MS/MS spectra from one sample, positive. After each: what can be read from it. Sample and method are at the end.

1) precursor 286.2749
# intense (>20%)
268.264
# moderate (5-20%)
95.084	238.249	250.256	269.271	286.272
C17H36NO2+; most likely C17H35NO2 as [M+H]+. No structure assigned. A better scan would help confirm this. (p = 0.81). Retention 6.6 min.
Annotated peaks: 268.264: C17H34NO+ loss of H2O; 286.272: C17H36NO2+ (precursor)

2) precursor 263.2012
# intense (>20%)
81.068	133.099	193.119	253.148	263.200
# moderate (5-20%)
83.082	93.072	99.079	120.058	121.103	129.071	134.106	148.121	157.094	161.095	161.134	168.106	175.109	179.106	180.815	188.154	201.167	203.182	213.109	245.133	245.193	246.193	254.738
Ion formula C17H27O2+; adduct and structure open. Retention 6.9 min.

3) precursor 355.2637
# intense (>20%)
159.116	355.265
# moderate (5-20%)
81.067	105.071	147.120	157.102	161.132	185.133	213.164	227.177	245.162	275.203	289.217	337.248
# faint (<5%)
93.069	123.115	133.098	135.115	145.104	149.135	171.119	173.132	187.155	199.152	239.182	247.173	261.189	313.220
Ion formula C24H35O2+; adduct and structure open. Retention 6.6 min.

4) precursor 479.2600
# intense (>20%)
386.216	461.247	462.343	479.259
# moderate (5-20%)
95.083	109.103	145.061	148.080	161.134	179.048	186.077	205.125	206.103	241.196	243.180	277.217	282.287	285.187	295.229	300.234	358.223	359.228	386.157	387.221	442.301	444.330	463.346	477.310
[M+H-H2O]+ of C25H40N2O6S; a weak lead is LTD4, CCCCCC=CCC=CC=CC=CC(SCC(N)C(=O)NCC(=O)O)C(O)CCCC(=O)O or something close to it. (p = 0.56). Retention 6.4 min.
Annotated peaks: 145.061: C5H9N2O3+; 205.125: C10H21O2S+; 206.103: C8H16NO5+; 241.196: C18H25+; 277.217: C18H29O2+; 285.187: C16H29O2S+; 295.229: C21H29N+•; 300.234: C20H30NO+; 358.223: C21H30N2O3+•; 359.228: C22H33NOS+•; 386.157: C22H26O4S+•; 386.216: C23H32NO2S+ loss of C2H7NO3; 461.247: C25H37N2O4S+ loss of H2O; 479.259: C25H39N2O5S+ (precursor)
Ranked candidates for C25H40N2O6S [M+H-H2O]+: LTD4, CCCCCC=CCC=CC=CC=CC(SCC(N)C(=O)NCC(=O)O)C(O)CCCC(=O)O 0.56; none of these 0.44

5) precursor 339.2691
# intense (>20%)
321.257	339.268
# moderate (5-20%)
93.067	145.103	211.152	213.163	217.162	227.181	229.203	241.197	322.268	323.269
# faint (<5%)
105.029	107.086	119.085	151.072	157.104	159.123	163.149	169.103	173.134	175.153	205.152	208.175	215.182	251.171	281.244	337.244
Ion formula C24H35O+; adduct and structure open. Retention 6.9 min.

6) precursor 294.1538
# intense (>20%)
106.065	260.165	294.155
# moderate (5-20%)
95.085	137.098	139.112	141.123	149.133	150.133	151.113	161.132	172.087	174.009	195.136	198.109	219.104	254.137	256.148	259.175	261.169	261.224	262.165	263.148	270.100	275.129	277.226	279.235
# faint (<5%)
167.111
Tentative composition C16H24NO2S+. (p = 0.55). Retention 6.7 min.
Annotated peaks: 95.085: C7H11+; 106.065: C7H8N+; 139.112: C9H15O+; 149.133: C11H17+; 151.113: C10H15O+; 161.132: C12H17+; 260.165: C16H22NO2+ loss of H2S; 294.155: C16H24NO2S+ (precursor)

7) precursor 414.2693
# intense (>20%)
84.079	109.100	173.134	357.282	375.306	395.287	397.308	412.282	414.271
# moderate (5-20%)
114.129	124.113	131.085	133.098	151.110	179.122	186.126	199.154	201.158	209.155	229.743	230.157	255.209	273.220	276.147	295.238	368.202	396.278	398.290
Low-mass fragments fit 131.085 C10H11+, 124.113 C8H14N+. Formula: undetermined. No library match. Retention 6.4 min.

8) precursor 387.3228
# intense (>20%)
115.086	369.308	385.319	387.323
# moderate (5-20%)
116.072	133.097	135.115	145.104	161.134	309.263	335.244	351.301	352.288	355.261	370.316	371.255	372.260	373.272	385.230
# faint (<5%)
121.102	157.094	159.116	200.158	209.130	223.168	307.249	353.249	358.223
C21H43N2O4+; most likely C21H42N2O4 as [M+H]+. No structure assigned. Retention 6.4 min.

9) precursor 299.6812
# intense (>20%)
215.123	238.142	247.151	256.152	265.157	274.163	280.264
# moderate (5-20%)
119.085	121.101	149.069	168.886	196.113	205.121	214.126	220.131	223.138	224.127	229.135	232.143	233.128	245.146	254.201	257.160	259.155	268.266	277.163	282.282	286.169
Formula: undetermined. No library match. Retention 6.6 min.

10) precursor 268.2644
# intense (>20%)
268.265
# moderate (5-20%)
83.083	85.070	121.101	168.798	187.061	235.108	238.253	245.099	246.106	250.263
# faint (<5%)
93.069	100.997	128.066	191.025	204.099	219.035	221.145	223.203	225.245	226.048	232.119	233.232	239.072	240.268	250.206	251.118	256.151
C17H34NO+; most likely C17H33NO as [M+H]+. No structure assigned. Retention 6.5 min.

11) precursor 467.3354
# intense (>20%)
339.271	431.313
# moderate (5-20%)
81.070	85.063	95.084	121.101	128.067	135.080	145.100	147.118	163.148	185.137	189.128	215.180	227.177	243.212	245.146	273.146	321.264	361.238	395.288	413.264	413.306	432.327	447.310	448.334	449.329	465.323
Tentative composition C27H47O6+. (p = 0.53). Retention 6.4 min.
Annotated peaks: 81.070: C6H9+; 121.101: C9H13+; 135.080: C9H11O+; 163.148: C12H19+; 189.128: C13H17O+; 215.180: C16H23+; 243.212: C18H27+; 321.264: C17H37O5+; 413.306: C27H41O3+ loss of 3 H2O; 431.313: C27H43O4+ loss of 2 H2O; 449.329: C27H45O5+ loss of H2O

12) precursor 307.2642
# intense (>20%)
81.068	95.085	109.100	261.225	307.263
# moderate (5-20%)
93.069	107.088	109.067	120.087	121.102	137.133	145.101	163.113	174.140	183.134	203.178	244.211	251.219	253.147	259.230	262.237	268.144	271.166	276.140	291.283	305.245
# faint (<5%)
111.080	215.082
Ion formula C20H35O2+; adduct and structure open. Retention 6.9 min.

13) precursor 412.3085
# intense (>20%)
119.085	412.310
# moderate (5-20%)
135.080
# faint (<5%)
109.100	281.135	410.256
Tentative composition C23H42NO5+. A better scan would help confirm this. (p = 0.81). Retention 6.5 min.
Annotated peaks: 119.085: C9H11+; 135.080: C9H11O+; 412.310: C23H42NO5+ (precursor)

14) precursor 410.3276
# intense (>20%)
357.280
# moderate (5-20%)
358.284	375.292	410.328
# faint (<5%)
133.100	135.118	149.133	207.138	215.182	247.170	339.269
Likely ChenoDeoxyCholic acid, CC(CCC(=O)O)C1CCC2C3C(O)CC4CC(O)CCC4(C)C3CCC12C or a close isomer (C24H40O4, [M+NH4]+). Likely class: Steroids and steroid derivatives. (p = 0.84). Retention 6.8 min.
Annotated peaks: 339.269: C24H35O+ loss of H9NO3; 357.280: C24H37O2+ loss of 2 H2O + NH3; 410.328: C24H44NO4+ (precursor)
Ranked candidates for C24H40O4 [M+NH4]+: Deoxycholic acid, CC(CCC(=O)O)C1CCC2C3CCC4CC(O)CCC4(C)C3CC(O)C12C 0.30; ChenoDeoxyCholic acid, CC(CCC(=O)O)C1CCC2C3C(O)CC4CC(O)CCC4(C)C3CCC12C 0.09; Hyodeoxycholic acid, CC(CCC(=O)O)C1CCC2C3CC(O)C4CC(O)CCC4(C)C3CCC12C 0.09; CC(CCC(=O)O)C1CCC2C3CCC4CC(O)CCC4(C)C3C(O)CC12C 0.05; none of these 0.47

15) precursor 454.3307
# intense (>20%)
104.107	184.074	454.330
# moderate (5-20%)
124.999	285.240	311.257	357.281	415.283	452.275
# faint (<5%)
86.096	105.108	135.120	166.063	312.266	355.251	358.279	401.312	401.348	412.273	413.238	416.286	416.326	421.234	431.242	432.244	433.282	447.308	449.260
Probably LPC O-14:0, C22H48NO6P, as [M+H]+. (p = 0.73). Retention 6.9 min.
Annotated peaks: 86.096: C5H12N+; 104.107: C5H14NO+; 166.063: C5H13NO3P+; 184.074: C5H15NO4P+; 311.257: C19H35O3+; 454.330: C22H49NO6P+ (precursor)

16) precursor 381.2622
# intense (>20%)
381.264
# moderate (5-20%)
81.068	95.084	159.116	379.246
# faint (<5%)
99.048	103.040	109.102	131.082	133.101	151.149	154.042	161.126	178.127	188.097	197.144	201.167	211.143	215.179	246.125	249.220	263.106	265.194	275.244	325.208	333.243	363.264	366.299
Neutral losses: C5H8O4 to 249.220. Low-mass fragments fit 151.149 C11H19+, 133.101 C10H13+. Formula: undetermined. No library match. Retention 6.4 min.

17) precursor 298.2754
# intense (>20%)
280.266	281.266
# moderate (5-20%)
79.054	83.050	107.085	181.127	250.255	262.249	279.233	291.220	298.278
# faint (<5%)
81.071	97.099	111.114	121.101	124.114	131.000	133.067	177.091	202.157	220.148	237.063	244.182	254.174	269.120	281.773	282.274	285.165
Ion formula C18H36NO2+; adduct and structure open. A better scan would help confirm this. Retention 6.4 min.

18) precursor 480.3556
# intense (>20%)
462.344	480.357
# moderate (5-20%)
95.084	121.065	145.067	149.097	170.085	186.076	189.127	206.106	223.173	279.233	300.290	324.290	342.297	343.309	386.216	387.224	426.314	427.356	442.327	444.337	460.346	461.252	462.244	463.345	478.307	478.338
Neutral losses: H2O to 462.344, HF to 460.346, C6H12O6 to 300.290. Low-mass fragments fit 149.097 C10H13O+. Formula: undetermined. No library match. Retention 6.4 min.

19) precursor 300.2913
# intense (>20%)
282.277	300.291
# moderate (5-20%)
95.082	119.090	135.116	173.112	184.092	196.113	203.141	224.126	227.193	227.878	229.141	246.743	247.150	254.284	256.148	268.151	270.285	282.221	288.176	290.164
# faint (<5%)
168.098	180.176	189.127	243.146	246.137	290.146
Ion formula C18H38NO2+; adduct and structure open. Retention 6.7 min.

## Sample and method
Organism or sample type: Mus musculus
MS platform: maXis
Preparation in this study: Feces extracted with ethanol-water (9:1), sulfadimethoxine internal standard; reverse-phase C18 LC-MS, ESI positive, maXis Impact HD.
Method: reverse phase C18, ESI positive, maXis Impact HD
Treatment: high-fat diet
Health: obese no IgA
Genotype: Iga knockout
Time: 11 months
Material: feces
Strain: C57Bl/6
Antibiotics: none
Extract: ethanol-water (9:1)
Title: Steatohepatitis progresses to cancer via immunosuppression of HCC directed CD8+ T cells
